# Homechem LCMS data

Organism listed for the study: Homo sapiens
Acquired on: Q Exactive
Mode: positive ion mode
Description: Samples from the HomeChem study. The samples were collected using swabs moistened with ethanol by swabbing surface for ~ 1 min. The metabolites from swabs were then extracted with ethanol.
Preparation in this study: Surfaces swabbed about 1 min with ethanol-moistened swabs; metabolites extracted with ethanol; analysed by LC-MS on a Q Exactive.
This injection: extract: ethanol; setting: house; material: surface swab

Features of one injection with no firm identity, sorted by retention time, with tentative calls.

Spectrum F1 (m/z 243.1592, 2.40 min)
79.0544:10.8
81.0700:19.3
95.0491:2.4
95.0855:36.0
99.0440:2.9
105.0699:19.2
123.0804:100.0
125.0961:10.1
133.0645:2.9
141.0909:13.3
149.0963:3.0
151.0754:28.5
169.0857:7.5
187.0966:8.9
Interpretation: Ion C13H23O4+, likely [M+H]+ of C13H22O4; structure open. (p = 0.88).
Fragment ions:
187.0966 C9H15O4+ (loss of C4H8)
169.0857 C9H13O3+ (loss of C4H10O)
141.0909 C8H13O2+
125.0961 C8H13O+
123.0804 C8H11O+
105.0699 C8H9+
95.0855 C7H11+
81.0700 C6H9+
79.0544 C6H7+

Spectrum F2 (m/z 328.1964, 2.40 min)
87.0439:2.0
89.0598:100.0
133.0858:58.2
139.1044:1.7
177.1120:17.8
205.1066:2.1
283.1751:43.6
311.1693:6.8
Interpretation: [M+NH4]+ of C13H26O8; best candidate, uncertain: O=COCCOCCOCCOCCOCCOCCO. (p = 0.63).
Candidates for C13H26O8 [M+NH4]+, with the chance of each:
O=COCCOCCOCCOCCOCCOCCO, p=0.63
something else, p=0.37
Fragment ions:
311.1693 C13H27O8+ (loss of NH3)
283.1751 C12H27O7+ (loss of CH3NO)
177.1120 C8H17O4+
133.0858 C6H13O3+
89.0598 C4H9O2+

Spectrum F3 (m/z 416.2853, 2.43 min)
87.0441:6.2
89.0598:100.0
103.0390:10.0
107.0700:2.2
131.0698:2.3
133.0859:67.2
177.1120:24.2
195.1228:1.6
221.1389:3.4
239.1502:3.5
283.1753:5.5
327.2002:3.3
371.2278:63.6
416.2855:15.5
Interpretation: Ion C18H42NO9+, likely [M+NH4]+ of C18H38O9; structure open. (p = 0.84).
Candidates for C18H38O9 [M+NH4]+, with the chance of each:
3,6,9,12,15,18,21,24-octaoxahexacosan-1-ol, CCOCCOCCOCCOCCOCCOCCOCCOCCO, p=0.41
something else, p=0.59
Fragment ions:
416.2855 precursor
371.2278 C16H35O9+ (loss of C2H7N)
283.1753 C12H27O7+
177.1120 C8H17O4+
133.0859 C6H13O3+
103.0390 C4H7O3+
89.0598 C4H9O2+
87.0441 C4H7O2+

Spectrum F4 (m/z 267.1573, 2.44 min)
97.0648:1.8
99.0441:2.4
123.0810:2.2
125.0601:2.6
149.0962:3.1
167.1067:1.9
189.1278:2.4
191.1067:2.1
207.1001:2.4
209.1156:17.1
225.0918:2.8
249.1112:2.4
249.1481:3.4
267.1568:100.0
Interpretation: Ion formula probably C13H24NaO4+. This scan alone may not settle the call. (p = 0.88).
Candidates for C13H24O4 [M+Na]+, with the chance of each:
6-(1-hydroxybutyl)-2,2,6-trimethyloxane-3-carboxylic acid, CCCC(O)C1(C)CCC(C(=O)O)C(C)(C)O1, p=0.23
CC(C)C(O)C1(C)CCC(C(=O)O)C(C)(C)O1, p=0.08
COC(=O)C1CCC(C)(C(C)(C)O)OC1(C)C, p=0.03
something else, p=0.66
Fragment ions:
267.1568 precursor
209.1156 C10H18NaO3+ (loss of C3H6O)
207.1001 C10H16NaO3+ (loss of C3H8O)
189.1278 C13H17O+ (loss of H7NaO3)
167.1067 C10H15O2+
149.0962 C10H13O+
125.0601 C7H9O2+
123.0810 C8H11O+
99.0441 C5H7O2+
97.0648 C6H9O+

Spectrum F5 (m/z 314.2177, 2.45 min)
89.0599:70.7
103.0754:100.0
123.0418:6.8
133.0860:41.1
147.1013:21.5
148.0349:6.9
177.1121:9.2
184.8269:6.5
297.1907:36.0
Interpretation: [M+NH4]+ of C13H28O7, probably hexaethylene glycol monomethyl ether, COCCOCCOCCOCCOCCOCCO. Class: Organooxygen compounds. (p = 0.80).
Candidates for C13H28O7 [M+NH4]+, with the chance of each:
hexaethylene glycol monomethyl ether, COCCOCCOCCOCCOCCOCCO, p=0.80
something else, p=0.20
Fragment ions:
297.1907 C13H29O7+ (loss of NH3)
147.1013 C7H15O3+
133.0860 C6H13O3+
103.0754 C5H11O2+
89.0599 C4H9O2+

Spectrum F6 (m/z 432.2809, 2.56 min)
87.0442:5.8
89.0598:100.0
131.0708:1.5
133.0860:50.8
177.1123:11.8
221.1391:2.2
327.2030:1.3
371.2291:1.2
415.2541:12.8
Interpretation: [M+NH4]+ of C18H38O10, probably Nonaethylene glycol, OCCOCCOCCOCCOCCOCCOCCOCCOCCO. (p = 0.88).
Candidates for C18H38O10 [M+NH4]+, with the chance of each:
Nonaethylene glycol, OCCOCCOCCOCCOCCOCCOCCOCCOCCO, p=0.88
something else, p=0.12
Fragment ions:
415.2541 C18H39O10+ (loss of NH3)
177.1123 C8H17O4+
133.0860 C6H13O3+
89.0598 C4H9O2+
87.0442 C4H7O2+

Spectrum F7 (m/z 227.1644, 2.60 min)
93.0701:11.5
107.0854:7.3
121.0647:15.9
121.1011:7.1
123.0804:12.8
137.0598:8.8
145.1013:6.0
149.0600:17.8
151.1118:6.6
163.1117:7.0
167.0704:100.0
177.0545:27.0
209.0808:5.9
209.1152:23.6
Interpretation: Composition C13H23O3+; not identified further. This scan alone may not settle the call. Some main peaks are unassigned, so the spectrum may be mixed.

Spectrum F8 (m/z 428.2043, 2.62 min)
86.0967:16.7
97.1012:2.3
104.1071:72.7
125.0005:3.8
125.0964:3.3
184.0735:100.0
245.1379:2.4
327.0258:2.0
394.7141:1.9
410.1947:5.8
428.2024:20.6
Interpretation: Likely the lipid LPC 9:1;O2 (C17H34NO9P, [M+H]+). (p = 0.78).
Fragment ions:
428.2024 precursor
410.1947 C17H33NO8P+ (loss of H2O)
184.0735 C5H15NO4P+
104.1071 C5H14NO+
86.0967 C5H12N+

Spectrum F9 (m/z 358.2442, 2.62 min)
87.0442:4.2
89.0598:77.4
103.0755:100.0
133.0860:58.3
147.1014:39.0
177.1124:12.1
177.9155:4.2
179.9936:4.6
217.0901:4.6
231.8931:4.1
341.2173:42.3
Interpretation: [M+NH4]+ of C15H32O8, probably COCCOCCOCCOCCOCCOCCOCCO. (p = 0.76).
Candidates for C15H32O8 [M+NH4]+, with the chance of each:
COCCOCCOCCOCCOCCOCCOCCO, p=0.76
something else, p=0.24
Fragment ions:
341.2173 C15H33O8+ (loss of NH3)
177.1124 C8H17O4+
147.1014 C7H15O3+
133.0860 C6H13O3+
103.0755 C5H11O2+
89.0598 C4H9O2+
87.0442 C4H7O2+

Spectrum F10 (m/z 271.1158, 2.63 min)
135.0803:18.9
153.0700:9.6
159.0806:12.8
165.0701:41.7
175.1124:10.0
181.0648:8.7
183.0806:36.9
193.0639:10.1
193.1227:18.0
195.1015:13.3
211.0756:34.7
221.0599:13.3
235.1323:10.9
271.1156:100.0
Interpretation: Ion formula probably C11H20NaO6+. Another ion of the same compound would help confirm this. Some main peaks are unassigned, so the spectrum may be mixed.

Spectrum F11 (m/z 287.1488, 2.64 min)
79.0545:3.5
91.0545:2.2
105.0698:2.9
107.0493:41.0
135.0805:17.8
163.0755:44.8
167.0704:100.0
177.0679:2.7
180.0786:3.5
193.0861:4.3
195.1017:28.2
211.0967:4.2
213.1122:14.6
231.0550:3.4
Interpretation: [M+H]+ of C14H22O6; best candidate, uncertain: COc1cc(CCCO)cc(OC)c1OC(CO)CO. (p = 0.67).
Candidates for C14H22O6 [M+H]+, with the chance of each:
COc1cc(CCCO)cc(OC)c1OC(CO)CO, p=0.67
something else, p=0.33
Fragment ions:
213.1122 C11H17O4+ (loss of C3H6O2)
211.0967 C11H15O4+ (loss of C3H8O2)
195.1017 C11H15O3+ (loss of C3H8O3)
193.0861 C11H13O3+ (loss of C3H10O3)
167.0704 C9H11O3+
135.0805 C9H11O+
107.0493 C7H7O+

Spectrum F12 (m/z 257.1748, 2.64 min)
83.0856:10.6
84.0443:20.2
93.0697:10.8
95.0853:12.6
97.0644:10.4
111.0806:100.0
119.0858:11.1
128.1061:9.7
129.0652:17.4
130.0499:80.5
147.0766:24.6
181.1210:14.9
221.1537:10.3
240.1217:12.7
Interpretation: Ion formula probably C14H25O4+.

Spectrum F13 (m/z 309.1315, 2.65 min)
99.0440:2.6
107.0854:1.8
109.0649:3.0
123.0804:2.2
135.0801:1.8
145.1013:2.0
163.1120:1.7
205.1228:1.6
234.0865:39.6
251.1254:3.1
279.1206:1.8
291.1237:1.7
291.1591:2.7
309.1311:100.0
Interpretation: [M+Na]+ of C14H22O6; best candidate, uncertain: COc1cc(CCCO)cc(OC)c1OC(CO)CO. (p = 0.51).
Candidates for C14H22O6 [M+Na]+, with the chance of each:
COc1cc(CCCO)cc(OC)c1OC(CO)CO, p=0.51
something else, p=0.49
Fragment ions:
309.1311 precursor
279.1206 C13H20NaO5+ (loss of CH2O)
251.1254 C12H20NaO4+ (loss of C2H2O2)
234.0865 C11H15NaO4+•
205.1228 C13H17O2+
163.1120 C11H15O+
145.1013 C11H13+
135.0801 C9H11O+
123.0804 C8H11O+
109.0649 C7H9O+
107.0854 C8H11+
99.0440 C5H7O2+

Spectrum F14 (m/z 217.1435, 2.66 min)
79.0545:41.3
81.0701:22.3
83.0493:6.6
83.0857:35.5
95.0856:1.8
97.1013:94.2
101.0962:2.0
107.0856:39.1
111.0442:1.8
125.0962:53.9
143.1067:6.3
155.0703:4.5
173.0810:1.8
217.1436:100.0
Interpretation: A weak lead: MG 8:0;O, C11H22O5, [M+H-H2O]+. (p = 0.70).
Fragment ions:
217.1436 precursor
155.0703 C8H11O3+ (loss of C3H10O)
143.1067 C8H15O2+ (loss of C3H6O2)
125.0962 C8H13O+ (loss of C3H8O3)
107.0856 C8H11+
97.1013 C7H13+
83.0857 C6H11+
83.0493 C5H7O+
81.0701 C6H9+
79.0545 C6H7+

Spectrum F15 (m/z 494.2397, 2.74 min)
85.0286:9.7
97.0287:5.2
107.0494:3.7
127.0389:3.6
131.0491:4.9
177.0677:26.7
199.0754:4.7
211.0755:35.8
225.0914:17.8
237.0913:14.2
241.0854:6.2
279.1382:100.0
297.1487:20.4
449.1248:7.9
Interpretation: Ion C25H36NO9+, likely [M+NH4]+ of C25H32O9; structure open. Some main peaks are unassigned, so the spectrum may be mixed.
